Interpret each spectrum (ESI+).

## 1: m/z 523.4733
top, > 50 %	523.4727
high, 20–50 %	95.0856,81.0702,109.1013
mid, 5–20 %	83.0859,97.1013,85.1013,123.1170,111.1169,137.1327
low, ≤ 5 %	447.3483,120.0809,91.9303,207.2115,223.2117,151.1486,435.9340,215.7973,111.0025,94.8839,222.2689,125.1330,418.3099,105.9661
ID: Ion formula probably C33H63O4+. Retention 3.5 min.
Peak formulas, by exact mass: 81.0702 C6H9+; 83.0859 C6H11+; 85.1013 C6H13+; 95.0856 C7H11+; 97.1013 C7H13+; 109.1013 C8H13+; 111.1169 C8H15+; 123.1170 C9H15+; 125.1330 C9H17+; 137.1327 C10H17+; 151.1486 C11H19+; 207.2115 C15H27+; 523.4727 precursor

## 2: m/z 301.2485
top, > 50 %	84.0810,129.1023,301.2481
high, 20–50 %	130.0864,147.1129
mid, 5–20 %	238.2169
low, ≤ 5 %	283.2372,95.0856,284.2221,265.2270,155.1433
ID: [M+H]+ of C16H32N2O3; best candidate, uncertain: Lys-C10:0, CCCCCCCCCC(=O)NC(CCCCN)C(=O)O. Likely class: Carboxylic acids and derivatives. Retention 3.5 min.
Candidates for C16H32N2O3 [M+H]+, with the chance of each: Lys-C10:0, CCCCCCCCCC(=O)NC(CCCCN)C(=O)O, p=0.66; none of these, p=0.34
Peak formulas, by exact mass: 84.0810 C5H10N+; 129.1023 C6H13N2O+; 130.0864 C6H12NO2+; 147.1129 C6H15N2O2+; 238.2169 C15H28NO+; 283.2372 C16H31N2O2+; 301.2481 precursor

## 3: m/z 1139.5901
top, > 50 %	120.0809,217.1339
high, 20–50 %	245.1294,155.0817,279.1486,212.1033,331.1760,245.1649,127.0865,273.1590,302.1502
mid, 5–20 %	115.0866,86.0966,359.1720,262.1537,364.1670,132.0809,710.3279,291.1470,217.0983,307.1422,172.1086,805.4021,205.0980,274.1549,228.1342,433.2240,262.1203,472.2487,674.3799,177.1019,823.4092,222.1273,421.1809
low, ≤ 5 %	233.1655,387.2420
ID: Small ions: 172.1086 C7H14N3O2+, 155.0817 C7H11N2O2+, 132.0809 C9H10N+, 127.0865 C6H11N2O+, 120.0809 C8H10N+, 115.0866 C5H11N2O+, 86.0966 C5H12N+. Possible markers: 120.0809 (phenylalanine immonium), 86.0966 (leucine or isoleucine immonium). No formula scored well. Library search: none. Retention 3.5 min.

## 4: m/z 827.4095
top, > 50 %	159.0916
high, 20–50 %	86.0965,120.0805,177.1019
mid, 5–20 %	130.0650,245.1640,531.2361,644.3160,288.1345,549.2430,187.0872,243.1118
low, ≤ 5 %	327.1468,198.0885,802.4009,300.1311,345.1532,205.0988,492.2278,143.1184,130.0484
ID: Small ions: 159.0916 C10H11N2+, 130.0650 C9H8N+, 120.0805 C8H10N+, 86.0965 C5H12N+. Possible markers: 159.0916 (tryptophan immonium), 130.0650 (indole methylene), 120.0805 (phenylalanine immonium). No formula scored well. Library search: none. Retention 3.6 min.

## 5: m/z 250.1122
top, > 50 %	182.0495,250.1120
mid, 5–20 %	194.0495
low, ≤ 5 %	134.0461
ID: [M+H]+ of C11H15N5S; best candidate, uncertain: N-(3-methylbut-2-enyl)-2-methylsulfanyl-7H-purin-6-amine, CSc1nc(NCC=C(C)C)c2[nH]cnc2n1. Retention 3.6 min.
Candidates for C11H15N5S [M+H]+, with the chance of each: N-(3-methylbut-2-enyl)-2-methylsulfanyl-7H-purin-6-amine, CSc1nc(NCC=C(C)C)c2[nH]cnc2n1, p=0.61; none of these, p=0.39
Peak formulas, by exact mass: 182.0495 C6H8N5S+; 194.0495 C7H8N5S+; 250.1120 precursor

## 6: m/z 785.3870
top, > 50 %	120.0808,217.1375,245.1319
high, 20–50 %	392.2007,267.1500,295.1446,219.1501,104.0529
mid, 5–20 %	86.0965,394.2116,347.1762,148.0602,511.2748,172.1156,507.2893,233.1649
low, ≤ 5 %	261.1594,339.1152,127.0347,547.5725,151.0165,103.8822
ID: Small ions: 120.0808 C8H10N+, 86.0965 C5H12N+. Possible markers: 120.0808 (phenylalanine immonium), 86.0965 (leucine or isoleucine immonium). No formula scored well. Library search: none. Retention 3.6 min.

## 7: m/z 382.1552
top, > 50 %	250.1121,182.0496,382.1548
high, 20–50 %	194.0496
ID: Likely CSc1nc(NCC=C(C)C)c2ncn(C3OC(CO)C(O)C3O)c2n1 (C16H23N5O4S, [M+H]+). Likely class: Purine nucleosides. Retention 3.6 min.
Candidates for C16H23N5O4S [M+H]+, with the chance of each: CSc1nc(NCC=C(C)C)c2ncn(C3OC(CO)C(O)C3O)c2n1, p=0.77; none of these, p=0.23
Peak formulas, by exact mass: 182.0496 C6H8N5S+; 194.0496 C7H8N5S+; 250.1121 C11H16N5S+ from *n1cnc2c(NCC=C(C)C)nc(SC)nc21; 382.1548 precursor

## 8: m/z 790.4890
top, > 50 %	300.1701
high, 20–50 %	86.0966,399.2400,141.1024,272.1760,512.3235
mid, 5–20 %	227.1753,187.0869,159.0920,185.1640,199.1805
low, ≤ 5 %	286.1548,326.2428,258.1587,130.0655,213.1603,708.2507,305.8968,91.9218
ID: Small ions: 159.0920 C10H11N2+, 141.1024 C7H13N2O+, 86.0966 C5H12N+. Possible markers: 86.0966 (leucine or isoleucine immonium). No formula scored well. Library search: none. Retention 4.0 min.

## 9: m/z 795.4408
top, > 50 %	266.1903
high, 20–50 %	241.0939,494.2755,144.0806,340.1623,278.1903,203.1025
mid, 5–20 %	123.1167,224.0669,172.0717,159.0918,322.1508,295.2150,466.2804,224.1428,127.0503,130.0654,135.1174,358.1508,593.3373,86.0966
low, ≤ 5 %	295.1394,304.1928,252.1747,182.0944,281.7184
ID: Small ions: 172.0717 C6H10N3O3+, 159.0918 C10H11N2+, 144.0806 C10H10N+, 135.1174 C10H15+, 130.0654 C9H8N+, 127.0503 C5H7N2O2+, 123.1167 C9H15+, 86.0966 C5H12N+. Possible markers: 159.0918 (tryptophan immonium). No formula scored well. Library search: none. Retention 4.0 min.

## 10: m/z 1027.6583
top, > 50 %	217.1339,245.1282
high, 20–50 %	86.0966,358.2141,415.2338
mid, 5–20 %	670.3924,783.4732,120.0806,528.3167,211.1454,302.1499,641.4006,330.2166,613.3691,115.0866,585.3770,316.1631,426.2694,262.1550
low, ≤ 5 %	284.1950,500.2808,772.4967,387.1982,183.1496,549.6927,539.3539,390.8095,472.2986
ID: Small ions: 120.0806 C8H10N+, 115.0866 C5H11N2O+, 86.0966 C5H12N+. Possible markers: 120.0806 (phenylalanine immonium), 86.0966 (leucine or isoleucine immonium). No formula scored well. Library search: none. Retention 4.1 min.

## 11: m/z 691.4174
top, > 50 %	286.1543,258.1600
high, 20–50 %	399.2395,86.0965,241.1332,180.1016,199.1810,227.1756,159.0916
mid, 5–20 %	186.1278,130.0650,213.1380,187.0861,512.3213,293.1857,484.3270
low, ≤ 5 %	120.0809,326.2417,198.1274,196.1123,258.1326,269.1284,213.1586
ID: Small ions: 159.0916 C10H11N2+, 130.0650 C9H8N+, 86.0965 C5H12N+. Possible markers: 159.0916 (tryptophan immonium), 86.0965 (leucine or isoleucine immonium). No formula scored well. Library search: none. Retention 4.2 min.

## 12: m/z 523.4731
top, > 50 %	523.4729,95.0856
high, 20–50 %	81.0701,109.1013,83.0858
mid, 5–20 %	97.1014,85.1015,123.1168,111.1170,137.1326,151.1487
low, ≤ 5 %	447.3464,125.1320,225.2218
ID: Ion formula probably C33H63O4+. Retention 4.3 min.
Peak formulas, by exact mass: 81.0701 C6H9+; 83.0858 C6H11+; 85.1015 C6H13+; 95.0856 C7H11+; 97.1014 C7H13+; 109.1013 C8H13+; 111.1170 C8H15+; 123.1168 C9H15+; 125.1320 C9H17+; 137.1326 C10H17+; 151.1487 C11H19+; 523.4729 precursor

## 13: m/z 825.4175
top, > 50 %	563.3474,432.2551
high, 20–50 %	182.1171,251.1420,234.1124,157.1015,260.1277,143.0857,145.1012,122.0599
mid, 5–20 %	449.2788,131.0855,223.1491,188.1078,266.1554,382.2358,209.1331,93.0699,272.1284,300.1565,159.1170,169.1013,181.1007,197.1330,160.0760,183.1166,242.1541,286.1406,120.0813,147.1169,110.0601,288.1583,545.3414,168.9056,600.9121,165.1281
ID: Small ions: 169.1013 C13H13+, 159.1170 C12H15+, 157.1015 C12H13+, 147.1169 C11H15+, 145.1012 C11H13+, 143.0857 C11H11+, 131.0855 C10H11+, 122.0599 C7H8NO+, 120.0813 C8H10N+, 110.0601 C6H8NO+, 93.0699 C7H9+. No formula scored well. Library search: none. Retention 4.3 min.

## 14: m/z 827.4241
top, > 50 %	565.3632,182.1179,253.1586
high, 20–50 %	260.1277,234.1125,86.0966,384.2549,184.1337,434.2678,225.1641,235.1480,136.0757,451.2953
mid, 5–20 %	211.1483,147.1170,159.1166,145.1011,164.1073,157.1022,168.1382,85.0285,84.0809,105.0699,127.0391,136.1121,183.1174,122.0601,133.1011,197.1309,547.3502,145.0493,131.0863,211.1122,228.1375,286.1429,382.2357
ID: Small ions: 168.1382 C10H18NO+, 164.1073 C10H14NO+, 159.1166 C12H15+, 147.1170 C11H15+, 145.1011 C11H13+, 136.1121 C9H14N+, 136.0757 C8H10NO+, 133.1011 C10H13+, 127.0391 C6H7O3+, 122.0601 C7H8NO+, 105.0699 C8H9+, 86.0966 C5H12N+, 85.0285 C4H5O2+, 84.0809 C5H10N+. Possible markers: 136.0757 (tyrosine immonium), 86.0966 (leucine or isoleucine immonium). No formula scored well. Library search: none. Retention 4.4 min.

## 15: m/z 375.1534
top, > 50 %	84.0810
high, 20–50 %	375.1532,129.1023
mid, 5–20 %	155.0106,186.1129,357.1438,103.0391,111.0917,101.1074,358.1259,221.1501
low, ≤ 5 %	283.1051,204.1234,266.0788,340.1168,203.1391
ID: Small ions: 129.1023 C6H13N2O+, 111.0917 C6H11N2+, 103.0391 C4H7O3+, 101.1074 C5H13N2+, 84.0810 C5H10N+. Possible markers: 84.0810 (lysine or pipecolate immonium). Formula candidates: C17H24N2NaO6+, score 0.22. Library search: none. Retention 4.5 min.

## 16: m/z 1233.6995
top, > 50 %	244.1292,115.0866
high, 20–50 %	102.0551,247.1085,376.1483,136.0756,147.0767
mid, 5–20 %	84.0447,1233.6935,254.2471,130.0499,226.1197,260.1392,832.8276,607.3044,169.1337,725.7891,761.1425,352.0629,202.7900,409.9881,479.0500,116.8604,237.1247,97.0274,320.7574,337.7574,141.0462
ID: Small ions: 169.1337 C9H17N2O+, 147.0767 C5H11N2O3+, 136.0756 C8H10NO+, 130.0499 C5H8NO3+, 115.0866 C5H11N2O+, 102.0551 C4H8NO2+, 84.0447 C4H6NO+. Possible markers: 136.0756 (tyrosine immonium). No formula scored well. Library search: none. Retention 4.6 min.

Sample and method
Sample origin: Bacillus subtilis
Mass spectrometer: Q-Exactive
Study design: LC-MS/MS data from Bacillus subtilis cultures used as test data for an MZmine and GNPS tutorial. The design compares a wild type with a surfactin (srf) knockout and a post-interaction sample.
Genotype: wild type
Study: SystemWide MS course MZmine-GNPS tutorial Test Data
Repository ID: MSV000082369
